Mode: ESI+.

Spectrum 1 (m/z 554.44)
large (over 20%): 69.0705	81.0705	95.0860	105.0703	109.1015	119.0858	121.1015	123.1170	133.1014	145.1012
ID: Small ions: 145.1012 C11H13+, 133.1014 C10H13+, 123.1170 C9H15+, 121.1015 C9H13+, 119.0858 C9H11+, 109.1015 C8H13+, 105.0703 C8H9+, 95.0860 C7H11+. Retention time: 8.6 min.

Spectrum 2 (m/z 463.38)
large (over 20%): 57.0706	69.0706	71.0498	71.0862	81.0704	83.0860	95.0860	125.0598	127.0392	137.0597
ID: Small ions: 137.0597 C8H9O2+, 127.0392 C6H7O3+, 125.0598 C7H9O2+, 95.0860 C7H11+, 83.0860 C6H11+. Retention time: 8.6 min.

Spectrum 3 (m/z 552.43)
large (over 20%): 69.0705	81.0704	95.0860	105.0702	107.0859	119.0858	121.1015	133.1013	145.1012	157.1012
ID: Small ions: 157.1012 C12H13+, 145.1012 C11H13+, 133.1013 C10H13+, 121.1015 C9H13+, 119.0858 C9H11+, 107.0859 C8H11+, 105.0702 C8H9+, 95.0860 C7H11+, 81.0704 C6H9+. Retention time: 8.6 min.

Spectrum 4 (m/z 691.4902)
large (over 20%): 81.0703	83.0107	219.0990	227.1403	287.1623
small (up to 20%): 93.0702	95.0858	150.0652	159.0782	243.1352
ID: Small ions: 95.0858 C7H11+, 93.0702 C7H9+, 81.0703 C6H9+. Retention time: 8.6 min.

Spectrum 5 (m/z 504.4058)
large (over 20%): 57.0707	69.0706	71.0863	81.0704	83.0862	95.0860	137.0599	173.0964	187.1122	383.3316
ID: Small ions: 137.0599 C8H9O2+, 95.0860 C7H11+, 81.0704 C6H9+. Retention time: 8.6 min.

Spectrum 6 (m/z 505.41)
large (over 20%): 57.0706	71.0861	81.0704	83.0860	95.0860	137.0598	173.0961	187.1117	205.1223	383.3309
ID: Tentative composition C31H54NO4+. The selected precursor is its M+1 isotope peak. Retention time: 8.6 min.

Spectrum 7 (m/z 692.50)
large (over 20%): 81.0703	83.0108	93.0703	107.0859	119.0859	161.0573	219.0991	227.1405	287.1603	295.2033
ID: Small ions: 119.0859 C9H11+, 107.0859 C8H11+, 93.0703 C7H9+, 81.0703 C6H9+. Retention time: 8.6 min.

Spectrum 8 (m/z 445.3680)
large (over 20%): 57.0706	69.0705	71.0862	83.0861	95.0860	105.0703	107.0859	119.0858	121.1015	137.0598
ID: Small ions: 137.0598 C8H9O2+, 121.1015 C9H13+, 119.0858 C9H11+, 107.0859 C8H11+, 105.0703 C8H9+, 95.0860 C7H11+, 83.0861 C6H11+. Retention time: 8.6 min.

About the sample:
Organism: Euphorbiaceae
MS platform: Q-Exactive Plus
Preparation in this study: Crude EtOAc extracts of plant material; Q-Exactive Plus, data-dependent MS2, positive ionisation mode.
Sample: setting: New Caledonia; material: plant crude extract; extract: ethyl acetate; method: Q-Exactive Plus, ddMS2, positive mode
Project: New Caledonian Euphorbiaceae part1
